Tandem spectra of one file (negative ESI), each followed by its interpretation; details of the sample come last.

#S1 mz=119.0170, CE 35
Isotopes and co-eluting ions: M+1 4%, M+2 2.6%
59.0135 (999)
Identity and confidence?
C4H7O2S-; most likely C4H8O2S as [M-H]-. No structure assigned. tR 1.9 min.
Peak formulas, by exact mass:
  m/z 59.0135 C2H3O2- loss of C2H4S
Structure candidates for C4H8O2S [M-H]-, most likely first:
  0.21 3-(Methylthio)propionic acid, CSCCC(=O)O
  0.03 2-sulfanylethyl acetate, CC(=O)OCCS
  0.76 something else

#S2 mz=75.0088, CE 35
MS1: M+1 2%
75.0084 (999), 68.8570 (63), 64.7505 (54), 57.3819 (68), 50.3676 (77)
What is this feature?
Ion formula C2H3O3-; adduct and structure open. This scan alone may not settle the call. tR 2.0 min.

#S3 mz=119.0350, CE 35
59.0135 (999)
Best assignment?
Ion formula C4H7O4-; adduct and structure open. The spectrum may be mixed. tR 2.0 min.
Peak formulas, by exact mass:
  m/z 59.0135 C2H3O2- loss of C2H4O2

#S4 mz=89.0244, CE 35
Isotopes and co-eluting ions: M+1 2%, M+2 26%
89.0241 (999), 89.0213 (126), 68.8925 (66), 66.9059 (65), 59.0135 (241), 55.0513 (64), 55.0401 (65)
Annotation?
C3H5O3-; most likely C3H6O3 as [M-H]-. No structure assigned. tR 2.0 min.

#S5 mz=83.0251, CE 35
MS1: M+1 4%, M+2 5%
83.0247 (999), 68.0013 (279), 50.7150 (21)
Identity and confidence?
C3H3N2O-; most likely C3H4N2O as [M-H]-. No structure assigned. This scan alone may not settle the call. tR 1.9 min.
Peak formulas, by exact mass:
  m/z 68.0013 C2N2O-•
  m/z 83.0247 precursor
Structure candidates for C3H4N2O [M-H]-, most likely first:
  0.10 1,3-Dihydroimidazol-2-one, O=c1[nH]cc[nH]1
  0.90 something else

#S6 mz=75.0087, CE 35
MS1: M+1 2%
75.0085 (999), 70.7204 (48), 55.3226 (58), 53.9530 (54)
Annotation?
Ion formula C2H3O3-; adduct and structure open. This scan alone may not settle the call. tR 2.0 min.

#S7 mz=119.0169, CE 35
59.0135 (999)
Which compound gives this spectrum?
C4H7O2S-; most likely C4H8O2S as [M-H]-. No structure assigned. This scan alone may not settle the call. The spectrum may be mixed. tR 2.0 min.
Peak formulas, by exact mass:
  m/z 59.0135 C2H3O2- loss of C2H4S
Structure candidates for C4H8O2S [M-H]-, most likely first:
  0.25 3-(Methylthio)propionic acid, CSCCC(=O)O
  0.03 2-sulfanylethyl acetate, CC(=O)OCCS
  0.72 something else

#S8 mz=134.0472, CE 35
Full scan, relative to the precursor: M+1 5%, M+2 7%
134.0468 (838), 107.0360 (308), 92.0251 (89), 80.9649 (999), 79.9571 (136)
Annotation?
Ion formula C5H4N5-; adduct and structure open. tR 1.8 min.

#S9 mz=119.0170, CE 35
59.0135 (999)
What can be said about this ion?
C4H7O2S-; most likely C4H8O2S as [M-H]-. No structure assigned. The spectrum may be mixed. tR 2.0 min.
Peak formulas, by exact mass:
  m/z 59.0135 C2H3O2- loss of C2H4S
Structure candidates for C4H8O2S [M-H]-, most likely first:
  0.21 3-(Methylthio)propionic acid, CSCCC(=O)O
  0.03 2-sulfanylethyl acetate, CC(=O)OCCS
  0.76 something else

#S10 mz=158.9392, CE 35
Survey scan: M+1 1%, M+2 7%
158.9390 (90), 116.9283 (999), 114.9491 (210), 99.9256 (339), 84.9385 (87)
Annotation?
Reads as inorganic or metal-containing ion. tR 1.9 min.

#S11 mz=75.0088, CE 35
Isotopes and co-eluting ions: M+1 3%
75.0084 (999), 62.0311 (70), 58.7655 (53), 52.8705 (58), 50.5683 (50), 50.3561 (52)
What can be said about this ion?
Ion formula C2H3O3-; adduct and structure open. This scan alone may not settle the call. tR 1.8 min.

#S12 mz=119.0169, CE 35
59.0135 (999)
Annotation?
C4H7O2S-; most likely C4H8O2S as [M-H]-. No structure assigned. The spectrum may be mixed. tR 1.8 min.
Peak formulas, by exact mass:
  m/z 59.0135 C2H3O2- loss of C2H4S
Structure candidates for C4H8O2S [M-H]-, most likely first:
  0.21 3-(Methylthio)propionic acid, CSCCC(=O)O
  0.03 2-sulfanylethyl acetate, CC(=O)OCCS
  0.76 something else

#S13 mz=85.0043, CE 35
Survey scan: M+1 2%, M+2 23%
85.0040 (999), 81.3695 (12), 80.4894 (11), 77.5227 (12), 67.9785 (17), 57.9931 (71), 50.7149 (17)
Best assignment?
C2HN2O2-; most likely C2H2N2O2 as [M-H]-. No structure assigned. This scan alone may not settle the call. tR 1.8 min.
Peak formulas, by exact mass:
  m/z 57.9931 CNO2- loss of HCN
  m/z 85.0040 precursor
Structure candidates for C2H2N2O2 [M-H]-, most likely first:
  0.23 1-cyano-N-hydroxyformamide, N#CC(=O)NO
  0.04 Oc1cnno1
  0.04 Furoxan, [O-][n+]1ccno1
  0.69 something else

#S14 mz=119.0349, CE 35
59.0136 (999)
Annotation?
Ion formula C4H7O4-; adduct and structure open. The spectrum may be mixed. tR 1.8 min.
Peak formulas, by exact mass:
  m/z 59.0136 C2H3O2- loss of C2H4O2

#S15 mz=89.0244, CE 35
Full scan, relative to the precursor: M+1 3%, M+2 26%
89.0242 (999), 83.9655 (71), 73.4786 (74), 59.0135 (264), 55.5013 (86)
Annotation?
C3H5O3-; most likely C3H6O3 as [M-H]-. No structure assigned. This scan alone may not settle the call. tR 1.9 min.
Peak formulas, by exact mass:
  m/z 59.0135 C2H3O2- loss of CH2O
  m/z 89.0242 precursor
Structure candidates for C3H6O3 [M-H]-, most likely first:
  0.32 3-hydroxypropionic acid, O=C(O)CCO
  0.10 3-(hydroxymethyl)oxiran-2-ol, OCC1OC1O
  0.09 Methoxyacetic acid, COCC(=O)O
  0.49 something else

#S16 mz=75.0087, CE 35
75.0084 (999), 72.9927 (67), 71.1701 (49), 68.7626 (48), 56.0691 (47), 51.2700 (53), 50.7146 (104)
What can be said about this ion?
Ion formula C2H3O3-; adduct and structure open. This scan alone may not settle the call. tR 1.9 min.

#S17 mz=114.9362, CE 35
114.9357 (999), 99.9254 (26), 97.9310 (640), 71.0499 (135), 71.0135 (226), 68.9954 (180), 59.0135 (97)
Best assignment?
Formula: undetermined. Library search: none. The spectrum may be mixed. tR 1.8 min.

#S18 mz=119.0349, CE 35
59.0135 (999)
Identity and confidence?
Ion formula C4H7O4-; adduct and structure open. The spectrum may be mixed. tR 1.8 min.
Peak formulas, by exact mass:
  m/z 59.0135 C2H3O2- loss of C2H4O2

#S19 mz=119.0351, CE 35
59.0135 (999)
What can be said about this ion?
Ion formula C4H7O4-; adduct and structure open. The spectrum may be mixed. tR 1.9 min.
Peak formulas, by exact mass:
  m/z 59.0135 C2H3O2- loss of C2H4O2

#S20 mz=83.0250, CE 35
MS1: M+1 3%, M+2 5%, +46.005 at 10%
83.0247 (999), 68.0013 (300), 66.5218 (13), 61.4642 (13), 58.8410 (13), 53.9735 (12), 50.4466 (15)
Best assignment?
C3H3N2O-; most likely C3H4N2O as [M-H]-. No structure assigned. This scan alone may not settle the call. tR 2.0 min.
Peak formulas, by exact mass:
  m/z 68.0013 C2N2O-•
  m/z 83.0247 precursor
Structure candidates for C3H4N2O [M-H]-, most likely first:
  0.10 1,3-Dihydroimidazol-2-one, O=c1[nH]cc[nH]1
  0.90 something else

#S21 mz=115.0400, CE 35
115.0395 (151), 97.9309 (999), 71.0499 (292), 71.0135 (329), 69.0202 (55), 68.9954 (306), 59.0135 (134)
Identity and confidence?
Ion formula C5H7O3-; adduct and structure open. The spectrum may be mixed. tR 2.1 min.

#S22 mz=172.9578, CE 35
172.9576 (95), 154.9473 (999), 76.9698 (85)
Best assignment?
Reads as inorganic or metal-containing ion. tR 2.0 min.

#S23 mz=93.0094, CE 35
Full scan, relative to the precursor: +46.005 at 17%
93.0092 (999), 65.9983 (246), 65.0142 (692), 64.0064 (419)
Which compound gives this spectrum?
[M-H]- of C4H2N2O; best candidate, uncertain: 2-(hydroxymethylidene)propanedinitrile, N#CC(C#N)=CO. tR 1.9 min.
Peak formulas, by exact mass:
  m/z 64.0064 C3N2-•
  m/z 65.0142 C3HN2- loss of CO
  m/z 65.9983 C3NO- loss of HCN
  m/z 93.0092 precursor
Structure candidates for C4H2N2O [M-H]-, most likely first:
  0.52 2-(hydroxymethylidene)propanedinitrile, N#CC(C#N)=CO
  0.48 something else

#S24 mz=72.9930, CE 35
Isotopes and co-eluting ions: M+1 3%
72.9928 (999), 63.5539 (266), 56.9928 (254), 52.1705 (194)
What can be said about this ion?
Ion formula C2HO3-; adduct and structure open. This scan alone may not settle the call. tR 1.8 min.

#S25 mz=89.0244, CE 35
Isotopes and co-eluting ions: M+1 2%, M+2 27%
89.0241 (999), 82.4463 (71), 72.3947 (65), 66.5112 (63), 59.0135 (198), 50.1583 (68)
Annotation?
Ion formula C3H5O3-; adduct and structure open. This scan alone may not settle the call. tR 2.1 min.

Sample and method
Organism: Homo sapiens
Mass spectrometer: Thermo Orbitrap Fusion Lumos Tribrid
Preparation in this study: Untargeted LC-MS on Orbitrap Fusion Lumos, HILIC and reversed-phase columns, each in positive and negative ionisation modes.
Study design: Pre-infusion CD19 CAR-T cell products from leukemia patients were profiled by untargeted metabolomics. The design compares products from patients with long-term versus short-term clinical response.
Sample: clinical group: leukemia; material: pre-infusion CD19 CAR-T cells; method: HILIC negative mode; outcome: Short term responders
Dataset: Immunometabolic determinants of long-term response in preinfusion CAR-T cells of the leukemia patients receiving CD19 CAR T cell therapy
